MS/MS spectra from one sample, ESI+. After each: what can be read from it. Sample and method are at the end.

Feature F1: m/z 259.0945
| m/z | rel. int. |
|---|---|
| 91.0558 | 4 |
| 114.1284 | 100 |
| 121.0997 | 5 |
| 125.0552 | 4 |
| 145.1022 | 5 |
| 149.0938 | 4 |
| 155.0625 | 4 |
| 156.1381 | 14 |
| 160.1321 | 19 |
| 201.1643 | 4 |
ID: Ion formula C13H16NaO4+; adduct and structure open. This ion alone may not settle the call. Some main peaks are unassigned, so the spectrum may be mixed. Retention time: 4.1 min.

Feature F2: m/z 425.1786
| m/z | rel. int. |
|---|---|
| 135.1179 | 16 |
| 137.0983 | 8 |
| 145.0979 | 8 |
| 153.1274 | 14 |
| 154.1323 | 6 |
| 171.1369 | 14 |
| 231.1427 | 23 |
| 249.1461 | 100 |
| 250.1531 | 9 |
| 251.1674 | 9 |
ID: Mass differences fit C6H8O6 to 249.1461. Low-mass fragments fit 153.1274 C10H17O+, 145.0979 C6H13N2O2+. Retention time: 4.3 min.

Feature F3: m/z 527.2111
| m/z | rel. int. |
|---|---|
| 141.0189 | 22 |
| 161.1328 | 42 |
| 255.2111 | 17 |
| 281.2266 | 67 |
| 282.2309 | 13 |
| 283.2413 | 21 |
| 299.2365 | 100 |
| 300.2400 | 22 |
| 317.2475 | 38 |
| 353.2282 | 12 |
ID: Low-mass fragments fit 161.1328 C12H17+, 141.0189 C6H5O4+. Retention time: 4.6 min.

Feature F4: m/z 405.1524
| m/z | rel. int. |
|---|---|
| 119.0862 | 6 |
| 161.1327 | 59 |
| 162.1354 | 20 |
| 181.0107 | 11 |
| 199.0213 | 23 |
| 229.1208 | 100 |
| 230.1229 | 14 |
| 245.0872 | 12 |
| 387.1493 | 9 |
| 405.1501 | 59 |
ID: Mass differences fit C6H8O6 to 229.1208. Low-mass fragments fit 161.1327 C12H17+, 119.0862 C9H11+. Retention time: 4.9 min.

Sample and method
Species: Homo sapiens
Acquired on: maXis
Sample metadata: material: urine; method: C18 RP-UHPLC, positive, Bruker maXis Impact; treatment: after probiotic supplement; clinical group: pregnant
Dataset: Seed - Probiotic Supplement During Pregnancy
